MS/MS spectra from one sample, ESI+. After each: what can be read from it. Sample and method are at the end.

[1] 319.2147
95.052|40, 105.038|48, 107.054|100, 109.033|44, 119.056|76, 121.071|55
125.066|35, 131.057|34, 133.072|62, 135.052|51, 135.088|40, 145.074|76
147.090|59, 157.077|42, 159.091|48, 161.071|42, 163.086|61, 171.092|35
Small ions: 171.092 C11H11N2+. It comes off at 2.2 min.

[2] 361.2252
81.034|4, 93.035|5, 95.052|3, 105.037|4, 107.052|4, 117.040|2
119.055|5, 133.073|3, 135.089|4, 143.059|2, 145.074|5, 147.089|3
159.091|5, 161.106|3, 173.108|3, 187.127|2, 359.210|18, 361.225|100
Small ions: 81.034 C5H5O+. It comes off at 2.9 min.

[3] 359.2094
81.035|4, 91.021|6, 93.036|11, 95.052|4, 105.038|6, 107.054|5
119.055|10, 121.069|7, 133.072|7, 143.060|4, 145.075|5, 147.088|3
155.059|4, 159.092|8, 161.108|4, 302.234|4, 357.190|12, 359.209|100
No annotation. It comes off at 2.3 min.

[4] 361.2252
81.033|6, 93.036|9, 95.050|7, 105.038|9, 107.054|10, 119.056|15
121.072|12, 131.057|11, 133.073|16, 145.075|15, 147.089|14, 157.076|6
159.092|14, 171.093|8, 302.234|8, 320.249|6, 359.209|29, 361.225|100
Small ions: 157.076 C10H9N2+, 81.033 C5H5O+. It comes off at 2.7 min.

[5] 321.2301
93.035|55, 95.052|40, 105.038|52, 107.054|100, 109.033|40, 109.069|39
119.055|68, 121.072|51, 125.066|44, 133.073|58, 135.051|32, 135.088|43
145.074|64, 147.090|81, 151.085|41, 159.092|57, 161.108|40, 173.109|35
Not annotated. It comes off at 2.2 min.

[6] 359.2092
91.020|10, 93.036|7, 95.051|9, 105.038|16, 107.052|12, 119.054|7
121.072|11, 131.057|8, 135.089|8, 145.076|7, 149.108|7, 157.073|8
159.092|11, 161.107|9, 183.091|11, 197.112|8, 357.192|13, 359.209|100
Small ions: 149.108 C9H13N2+. It comes off at 2.8 min.

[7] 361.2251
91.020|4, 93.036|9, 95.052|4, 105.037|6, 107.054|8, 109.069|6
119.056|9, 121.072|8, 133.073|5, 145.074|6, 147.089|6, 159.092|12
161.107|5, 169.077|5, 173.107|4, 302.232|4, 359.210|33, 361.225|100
Not annotated. It comes off at 2.6 min.

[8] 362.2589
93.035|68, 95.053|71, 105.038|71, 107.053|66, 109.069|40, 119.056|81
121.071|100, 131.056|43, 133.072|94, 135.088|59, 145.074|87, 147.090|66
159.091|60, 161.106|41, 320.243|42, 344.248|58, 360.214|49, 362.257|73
Precursor loses H2O to 344.248. It comes off at 2.8 min.

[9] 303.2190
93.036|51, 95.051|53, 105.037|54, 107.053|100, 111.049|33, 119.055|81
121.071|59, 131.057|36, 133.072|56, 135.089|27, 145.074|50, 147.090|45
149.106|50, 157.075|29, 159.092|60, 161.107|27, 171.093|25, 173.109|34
Not annotated. It comes off at 2.5 min.

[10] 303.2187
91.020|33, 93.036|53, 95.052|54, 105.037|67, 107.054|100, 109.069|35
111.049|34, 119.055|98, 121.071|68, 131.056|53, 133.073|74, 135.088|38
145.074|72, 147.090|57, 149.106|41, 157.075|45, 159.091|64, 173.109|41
Small ions: 157.075 C10H9N2+. It comes off at 2.6 min.

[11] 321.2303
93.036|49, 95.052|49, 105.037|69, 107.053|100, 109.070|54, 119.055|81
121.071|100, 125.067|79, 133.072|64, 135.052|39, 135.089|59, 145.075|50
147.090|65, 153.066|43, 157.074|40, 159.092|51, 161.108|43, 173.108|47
Small ions: 153.066 C7H9N2O2+. It comes off at 2.5 min.

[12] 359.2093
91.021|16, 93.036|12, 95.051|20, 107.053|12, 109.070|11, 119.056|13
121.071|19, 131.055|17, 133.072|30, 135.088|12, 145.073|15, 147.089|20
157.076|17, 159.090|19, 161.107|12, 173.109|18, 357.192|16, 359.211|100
Small ions: 157.076 C10H9N2+. It comes off at 2.8 min.

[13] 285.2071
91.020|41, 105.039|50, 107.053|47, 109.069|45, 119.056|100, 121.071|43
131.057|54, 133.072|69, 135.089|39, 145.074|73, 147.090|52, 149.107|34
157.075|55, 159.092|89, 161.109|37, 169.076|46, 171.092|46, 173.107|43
Small ions: 171.092 C11H11N2+, 169.076 C11H9N2+, 149.107 C9H13N2+. It comes off at 2.6 min.

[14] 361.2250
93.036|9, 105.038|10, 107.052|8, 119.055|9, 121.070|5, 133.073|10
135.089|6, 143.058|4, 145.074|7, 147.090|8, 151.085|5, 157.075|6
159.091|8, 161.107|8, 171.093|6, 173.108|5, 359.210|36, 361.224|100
Unknown. It comes off at 2.8 min.

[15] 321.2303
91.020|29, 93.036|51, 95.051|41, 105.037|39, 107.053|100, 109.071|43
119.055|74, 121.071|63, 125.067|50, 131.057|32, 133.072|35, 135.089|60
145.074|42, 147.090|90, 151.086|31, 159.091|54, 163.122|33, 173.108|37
Unknown. It comes off at 2.5 min.

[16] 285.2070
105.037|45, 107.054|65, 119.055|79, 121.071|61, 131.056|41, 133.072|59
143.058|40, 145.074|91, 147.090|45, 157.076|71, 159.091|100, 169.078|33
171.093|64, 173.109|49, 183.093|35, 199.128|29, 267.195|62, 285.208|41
Precursor loses H2O to 267.195. Small ions: 157.076 C10H9N2+. It comes off at 2.5 min.

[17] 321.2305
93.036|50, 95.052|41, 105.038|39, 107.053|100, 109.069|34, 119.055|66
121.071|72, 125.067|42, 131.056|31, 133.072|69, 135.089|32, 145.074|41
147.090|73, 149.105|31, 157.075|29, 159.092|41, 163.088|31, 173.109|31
Unassigned. It comes off at 2.6 min.

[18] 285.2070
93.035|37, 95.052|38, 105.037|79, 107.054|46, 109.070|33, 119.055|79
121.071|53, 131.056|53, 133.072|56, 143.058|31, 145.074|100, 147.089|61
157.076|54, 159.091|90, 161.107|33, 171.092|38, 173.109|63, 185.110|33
Small ions: 171.092 C11H11N2+, 157.076 C10H9N2+. It comes off at 2.6 min.

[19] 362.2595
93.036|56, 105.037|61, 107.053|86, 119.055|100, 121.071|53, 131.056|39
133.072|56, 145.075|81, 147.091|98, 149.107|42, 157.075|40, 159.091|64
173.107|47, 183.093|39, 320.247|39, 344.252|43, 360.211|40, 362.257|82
No annotation. It comes off at 2.8 min.

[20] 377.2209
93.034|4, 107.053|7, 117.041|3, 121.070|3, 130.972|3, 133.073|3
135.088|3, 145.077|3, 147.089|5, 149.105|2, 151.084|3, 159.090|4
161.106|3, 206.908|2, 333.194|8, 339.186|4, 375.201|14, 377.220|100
Small ions: 93.034 C6H5O+. It comes off at 2.7 min.

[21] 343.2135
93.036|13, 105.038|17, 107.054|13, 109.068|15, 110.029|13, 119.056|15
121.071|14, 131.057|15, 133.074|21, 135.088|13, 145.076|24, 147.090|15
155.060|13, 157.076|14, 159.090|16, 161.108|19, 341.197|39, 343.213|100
Small ions: 157.076 C10H9N2+. It comes off at 2.6 min.

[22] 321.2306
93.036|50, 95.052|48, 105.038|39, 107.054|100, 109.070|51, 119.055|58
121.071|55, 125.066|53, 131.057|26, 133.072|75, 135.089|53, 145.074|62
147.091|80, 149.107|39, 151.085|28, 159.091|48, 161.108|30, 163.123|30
Small ions: 163.123 C10H15N2+. It comes off at 2.6 min.

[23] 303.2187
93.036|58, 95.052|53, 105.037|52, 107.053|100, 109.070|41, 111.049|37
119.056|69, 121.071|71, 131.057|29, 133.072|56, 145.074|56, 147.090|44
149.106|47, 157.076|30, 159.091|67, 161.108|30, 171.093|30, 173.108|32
Small ions: 157.076 C10H9N2+. It comes off at 2.6 min.

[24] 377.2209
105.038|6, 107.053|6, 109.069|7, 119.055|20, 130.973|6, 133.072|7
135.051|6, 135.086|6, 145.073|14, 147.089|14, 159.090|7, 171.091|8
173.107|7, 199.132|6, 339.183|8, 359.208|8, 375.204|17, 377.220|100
Precursor loses H2O to 359.208. Small ions: 171.091 C11H11N2+. It comes off at 2.8 min.

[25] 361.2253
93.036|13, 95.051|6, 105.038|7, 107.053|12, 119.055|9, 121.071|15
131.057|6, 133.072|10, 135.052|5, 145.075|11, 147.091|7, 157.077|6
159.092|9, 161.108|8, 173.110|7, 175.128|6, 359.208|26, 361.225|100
No annotation. It comes off at 2.6 min.

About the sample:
Organism or sample type: Sarcophyton glaucum
MS platform: maXis
Study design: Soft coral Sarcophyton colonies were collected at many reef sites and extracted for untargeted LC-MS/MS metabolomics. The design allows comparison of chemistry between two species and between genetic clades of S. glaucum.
Latitude and longitude as deposited: 7.34 N, 134.43 E
Extract: dichloromethane-methanol (1:1)
Method: C18 reverse phase, ESI positive, maXis
Genotype: clade D
Material: soft coral tissue, dried
Title: Sarcophyton coral samples from Palau
